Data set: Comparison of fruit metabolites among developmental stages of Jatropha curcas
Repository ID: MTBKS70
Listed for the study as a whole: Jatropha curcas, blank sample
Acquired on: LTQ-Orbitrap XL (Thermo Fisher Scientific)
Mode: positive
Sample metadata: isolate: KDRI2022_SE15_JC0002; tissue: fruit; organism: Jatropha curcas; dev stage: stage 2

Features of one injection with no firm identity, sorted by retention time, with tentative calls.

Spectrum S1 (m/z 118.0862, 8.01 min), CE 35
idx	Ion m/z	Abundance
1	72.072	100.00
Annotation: Best ion formula, uncertain: C5H12NO2+. This scan alone may not settle the call. Some main peaks are unassigned, so the spectrum may be mixed.

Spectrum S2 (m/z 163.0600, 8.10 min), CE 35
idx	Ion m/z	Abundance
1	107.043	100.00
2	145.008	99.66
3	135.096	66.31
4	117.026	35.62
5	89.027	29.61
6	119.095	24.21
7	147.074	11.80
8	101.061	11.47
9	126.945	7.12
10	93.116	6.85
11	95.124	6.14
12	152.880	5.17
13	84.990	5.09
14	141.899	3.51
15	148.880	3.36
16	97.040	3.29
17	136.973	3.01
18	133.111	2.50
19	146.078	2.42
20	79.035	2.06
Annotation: Best ion formula, uncertain: C6H11O5+. Another ion of the same compound would help confirm this. Some main peaks are unassigned, so the spectrum may be mixed.

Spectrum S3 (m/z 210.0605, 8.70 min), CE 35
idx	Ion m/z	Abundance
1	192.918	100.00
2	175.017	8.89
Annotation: Reads as inorganic or metal-containing ion. This scan alone may not settle the call. Confidence 0.78.

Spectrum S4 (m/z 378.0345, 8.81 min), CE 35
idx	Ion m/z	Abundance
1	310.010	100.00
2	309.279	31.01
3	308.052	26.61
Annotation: Reads as inorganic or metal-containing ion. This scan alone may not settle the call. Confidence 0.78.

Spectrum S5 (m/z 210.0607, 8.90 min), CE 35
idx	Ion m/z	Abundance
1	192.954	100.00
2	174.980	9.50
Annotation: Reads as inorganic or metal-containing ion. This scan alone may not settle the call. Confidence 0.78.

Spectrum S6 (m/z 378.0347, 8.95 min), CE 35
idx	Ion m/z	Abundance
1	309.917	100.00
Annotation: Reads as inorganic or metal-containing ion. This scan alone may not settle the call. Confidence 0.78.

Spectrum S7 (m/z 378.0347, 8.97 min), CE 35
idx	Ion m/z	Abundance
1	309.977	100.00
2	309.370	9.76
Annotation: Reads as inorganic or metal-containing ion. This scan alone may not settle the call. Confidence 0.78.

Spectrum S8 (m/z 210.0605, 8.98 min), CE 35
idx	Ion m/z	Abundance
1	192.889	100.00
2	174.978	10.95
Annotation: Reads as inorganic or metal-containing ion. This scan alone may not settle the call. Confidence 0.78.

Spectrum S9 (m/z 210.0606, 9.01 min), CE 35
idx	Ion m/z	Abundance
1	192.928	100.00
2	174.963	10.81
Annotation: Reads as inorganic or metal-containing ion. This scan alone may not settle the call. Confidence 0.78.

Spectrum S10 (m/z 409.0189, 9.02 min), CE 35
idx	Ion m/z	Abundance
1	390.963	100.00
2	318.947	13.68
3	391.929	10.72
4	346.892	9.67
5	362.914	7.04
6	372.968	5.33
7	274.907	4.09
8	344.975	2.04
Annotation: Reads as inorganic or metal-containing ion. This scan alone may not settle the call. Confidence 0.78.

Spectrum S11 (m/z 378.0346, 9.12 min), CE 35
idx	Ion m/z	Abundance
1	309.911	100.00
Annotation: Reads as inorganic or metal-containing ion. This scan alone may not settle the call. Confidence 0.78.

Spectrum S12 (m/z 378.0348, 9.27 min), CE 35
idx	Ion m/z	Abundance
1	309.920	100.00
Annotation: Reads as inorganic or metal-containing ion. This scan alone may not settle the call. Confidence 0.78.

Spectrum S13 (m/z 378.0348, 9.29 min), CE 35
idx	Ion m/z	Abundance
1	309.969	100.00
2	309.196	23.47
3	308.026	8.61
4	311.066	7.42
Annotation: Reads as inorganic or metal-containing ion. This scan alone may not settle the call. Confidence 0.78.

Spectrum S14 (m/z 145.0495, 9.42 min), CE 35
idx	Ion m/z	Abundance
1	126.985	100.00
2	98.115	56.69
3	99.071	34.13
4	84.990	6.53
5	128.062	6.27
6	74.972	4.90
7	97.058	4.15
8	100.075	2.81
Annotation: Best ion formula, uncertain: C6H9O4+. This scan alone may not settle the call. Some main peaks are unassigned, so the spectrum may be mixed.

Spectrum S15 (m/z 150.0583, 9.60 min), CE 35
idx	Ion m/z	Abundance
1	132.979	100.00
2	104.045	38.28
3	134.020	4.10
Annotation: Best ion formula, uncertain: C5H12NO2S+. This scan alone may not settle the call. Some main peaks are unassigned, so the spectrum may be mixed.
